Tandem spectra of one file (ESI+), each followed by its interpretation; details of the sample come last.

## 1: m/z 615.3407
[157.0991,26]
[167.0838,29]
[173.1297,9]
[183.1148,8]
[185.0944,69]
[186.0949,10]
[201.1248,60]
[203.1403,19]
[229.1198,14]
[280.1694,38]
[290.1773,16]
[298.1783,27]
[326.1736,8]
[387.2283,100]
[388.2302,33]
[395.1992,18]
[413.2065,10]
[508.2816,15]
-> Ion C27H47N6O10+, likely [M+H]+ of C27H46N6O10; structure open. (p = 0.72). Retention 241 s.
Annotated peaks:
  508.2816 C24H38N5O7+ (loss of C3H9NO3)
  413.2065 C18H29N4O7+
  395.1992 C16H31N2O9+
  290.1773 C17H24NO3+
  203.1403 C9H19N2O3+
  201.1248 C9H17N2O3+
  185.0944 C8H13N2O3+
  183.1148 C9H15N2O2+
  173.1297 C8H17N2O2+
  167.0838 C8H11N2O2+
  157.0991 C7H13N2O2+

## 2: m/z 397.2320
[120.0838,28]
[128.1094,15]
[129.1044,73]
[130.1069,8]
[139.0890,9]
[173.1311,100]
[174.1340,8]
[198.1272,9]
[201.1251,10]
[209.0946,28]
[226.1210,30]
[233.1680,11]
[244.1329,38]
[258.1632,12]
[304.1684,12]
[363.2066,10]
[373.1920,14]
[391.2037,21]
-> Fragments with one fitting formula: 139.0890 C7H11N2O+, 129.1044 C6H13N2O+. No formula scored well. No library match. Retention 244 s.

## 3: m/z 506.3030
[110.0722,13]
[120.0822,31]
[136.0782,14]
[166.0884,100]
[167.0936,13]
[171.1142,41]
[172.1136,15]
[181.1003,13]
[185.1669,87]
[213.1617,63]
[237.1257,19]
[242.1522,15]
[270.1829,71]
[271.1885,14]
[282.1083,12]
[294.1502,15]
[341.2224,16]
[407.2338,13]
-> Ion C25H40N5O6+, likely [M+H]+ of C25H39N5O6; structure open. A better scan would help confirm this. (p = 0.72). Retention 251 s.
Annotated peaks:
  282.1083 C12H16N3O5+
  270.1829 C13H24N3O3+
  213.1617 C11H21N2O2+
  185.1669 C10H21N2O+
  181.1003 C14H13+
  172.1136 C12H14N+
  171.1142 C8H15N2O2+
  166.0884 C9H12NO2+
  120.0822 C8H10N+
  110.0722 C5H8N3+

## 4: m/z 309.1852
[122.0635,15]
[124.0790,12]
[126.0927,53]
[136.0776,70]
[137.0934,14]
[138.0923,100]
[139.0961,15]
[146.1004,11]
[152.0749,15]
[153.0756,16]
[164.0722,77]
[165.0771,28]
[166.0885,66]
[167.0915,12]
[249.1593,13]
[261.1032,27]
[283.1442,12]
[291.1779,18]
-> Precursor loses H2O to 291.1779. No formula scored well. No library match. Retention 251 s.

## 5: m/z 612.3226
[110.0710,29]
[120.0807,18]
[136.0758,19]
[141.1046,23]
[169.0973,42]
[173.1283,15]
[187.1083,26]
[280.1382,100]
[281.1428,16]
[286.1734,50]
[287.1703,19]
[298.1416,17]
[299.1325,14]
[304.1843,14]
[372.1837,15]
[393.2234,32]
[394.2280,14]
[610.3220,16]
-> Fragments with one fitting formula: 141.1046 C7H13N2O+. No formula scored well. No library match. Retention 264 s.

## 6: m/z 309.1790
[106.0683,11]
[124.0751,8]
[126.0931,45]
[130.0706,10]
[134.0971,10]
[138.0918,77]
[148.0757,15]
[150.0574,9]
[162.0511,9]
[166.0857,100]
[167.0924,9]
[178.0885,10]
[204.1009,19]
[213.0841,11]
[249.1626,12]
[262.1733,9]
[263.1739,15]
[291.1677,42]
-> Best ion formula, uncertain: C16H25N2O4+. A better scan would help confirm this. (p = 0.74). Retention 269 s.
Annotated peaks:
  263.1739 C15H23N2O2+ (loss of CH2O2)
  249.1626 C14H21N2O2+ (loss of C2H4O2)
  204.1009 C12H14NO2+ (loss of C4H11NO2)
  178.0885 C10H12NO2+ (loss of C6H13NO2)
  166.0857 C9H12NO2+ (loss of C7H13NO2)
  148.0757 C9H10NO+ (loss of C7H15NO3)
  138.0918 C8H12NO+ (loss of C8H13NO3)
  134.0971 C9H12N+ (loss of C7H13NO4)
  126.0931 C7H12NO+ (loss of C9H13NO3)
  124.0751 C7H10NO+ (loss of C9H15NO3)

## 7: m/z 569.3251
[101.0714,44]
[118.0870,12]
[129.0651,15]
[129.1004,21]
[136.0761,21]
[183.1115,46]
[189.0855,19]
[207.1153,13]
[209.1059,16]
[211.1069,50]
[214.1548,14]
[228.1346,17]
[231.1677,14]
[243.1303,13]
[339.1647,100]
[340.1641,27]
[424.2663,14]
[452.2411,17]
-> Ion C26H45N6O8+, likely [M+H]+ of C26H44N6O8; structure open. A better scan would help confirm this. (p = 0.91). Retention 270 s.
Structure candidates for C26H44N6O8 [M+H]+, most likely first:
  CCC(C)C(NC(=O)C(CCC(N)=O)NC(=O)C(NC(=O)C1CCC(=O)N1)C(C)C)C(=O)NC(C(=O)O)C(C)C (in silico) 7%
  CC(C)CC(NC(=O)C(CCC(N)=O)NC(=O)C(NC(=O)C1CCC(=O)N1)C(C)C)C(=O)NC(C(=O)O)C(C)C (in silico) 3%
  something else 90%
Annotated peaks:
  452.2411 C22H34N3O7+ (loss of C4H11N3O)
  340.1641 C14H22N5O5+
  243.1303 C6H19N4O6+
  228.1346 C10H18N3O3+
  214.1548 C10H20N3O2+
  136.0761 C8H10NO+
  118.0870 C5H12NO2+
  101.0714 C4H9N2O+

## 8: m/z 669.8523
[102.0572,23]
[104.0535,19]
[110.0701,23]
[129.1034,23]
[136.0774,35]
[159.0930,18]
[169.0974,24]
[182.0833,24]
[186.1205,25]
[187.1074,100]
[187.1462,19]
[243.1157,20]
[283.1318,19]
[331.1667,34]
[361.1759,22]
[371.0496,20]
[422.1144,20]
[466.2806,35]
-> Fragments with one fitting formula: 102.0572 C4H8NO2+. No formula scored well. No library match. Retention 271 s.

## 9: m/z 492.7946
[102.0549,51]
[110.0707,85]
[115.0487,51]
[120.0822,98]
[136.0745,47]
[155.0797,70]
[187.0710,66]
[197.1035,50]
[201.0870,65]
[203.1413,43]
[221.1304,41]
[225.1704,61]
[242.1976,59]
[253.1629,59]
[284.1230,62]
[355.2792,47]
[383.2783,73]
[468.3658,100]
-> Fragments with one fitting formula: 115.0487 C4H7N2O2+, 102.0549 C4H8NO2+. No formula scored well. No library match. Retention 276 s.

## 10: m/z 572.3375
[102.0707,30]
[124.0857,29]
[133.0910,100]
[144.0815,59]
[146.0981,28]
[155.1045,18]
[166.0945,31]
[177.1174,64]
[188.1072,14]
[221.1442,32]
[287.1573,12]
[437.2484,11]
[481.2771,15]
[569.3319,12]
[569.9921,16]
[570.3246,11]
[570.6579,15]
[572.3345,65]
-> Precursor loses C3H9NO2 to 481.2771. No formula scored well. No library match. Retention 341 s.

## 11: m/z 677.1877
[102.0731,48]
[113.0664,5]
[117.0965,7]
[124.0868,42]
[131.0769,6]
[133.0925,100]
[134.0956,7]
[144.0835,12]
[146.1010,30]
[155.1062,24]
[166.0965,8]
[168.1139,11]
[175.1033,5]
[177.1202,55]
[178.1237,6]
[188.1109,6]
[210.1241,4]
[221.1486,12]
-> Ranked ion formulas (unconfirmed): C31H32F3N4O8S+, score 0.12. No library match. Retention 376 s.

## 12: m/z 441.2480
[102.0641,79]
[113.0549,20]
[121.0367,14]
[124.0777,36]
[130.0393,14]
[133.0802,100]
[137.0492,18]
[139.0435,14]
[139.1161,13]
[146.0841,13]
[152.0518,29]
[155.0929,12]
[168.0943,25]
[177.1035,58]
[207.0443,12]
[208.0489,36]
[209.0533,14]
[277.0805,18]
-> Fragments with one fitting formula: 124.0777 C7H10NO+. No formula scored well. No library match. Retention 392 s.

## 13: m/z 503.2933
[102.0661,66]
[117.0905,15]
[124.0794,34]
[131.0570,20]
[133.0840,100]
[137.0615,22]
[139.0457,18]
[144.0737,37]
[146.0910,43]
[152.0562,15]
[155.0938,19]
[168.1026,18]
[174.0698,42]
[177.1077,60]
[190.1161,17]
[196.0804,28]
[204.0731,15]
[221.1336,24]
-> Fragments with one fitting formula: 146.0910 C5H12N3O2+. No formula scored well. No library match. Retention 403 s.

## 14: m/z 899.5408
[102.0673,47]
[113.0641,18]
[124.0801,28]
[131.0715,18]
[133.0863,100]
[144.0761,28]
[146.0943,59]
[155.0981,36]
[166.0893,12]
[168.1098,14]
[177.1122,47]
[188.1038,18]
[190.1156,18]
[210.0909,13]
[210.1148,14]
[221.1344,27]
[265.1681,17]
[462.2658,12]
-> Best ion formula, uncertain: C40H83O21+. (p = 0.59). Retention 416 s.
Structure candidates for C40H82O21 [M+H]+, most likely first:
  OCCOCCOCCOCCOCCOCCOCCOCCOCCOCCOCCOCCOCCOCCOCCOCCOCCOCCOCCOCCO 44%
  something else 56%
Annotated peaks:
  265.1681 C12H25O6+
  221.1344 C17H17+
  177.1122 C8H17O4+
  133.0863 C6H13O3+
  131.0715 C6H11O3+

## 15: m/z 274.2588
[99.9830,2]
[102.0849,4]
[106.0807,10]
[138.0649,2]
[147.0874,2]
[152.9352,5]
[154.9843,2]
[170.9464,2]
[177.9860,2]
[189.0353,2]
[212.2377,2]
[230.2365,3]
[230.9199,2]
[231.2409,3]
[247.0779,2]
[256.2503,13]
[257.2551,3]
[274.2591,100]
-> Precursor loses H2O to 256.2503. No formula scored well. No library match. Retention 420 s.

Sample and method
Species: Homo sapiens
Instrument: maXis
Study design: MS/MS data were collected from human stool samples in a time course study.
Method: maXis instrument, MS/MS
Material: stool
Dataset: Human Stool Study from Human Stool
Accession: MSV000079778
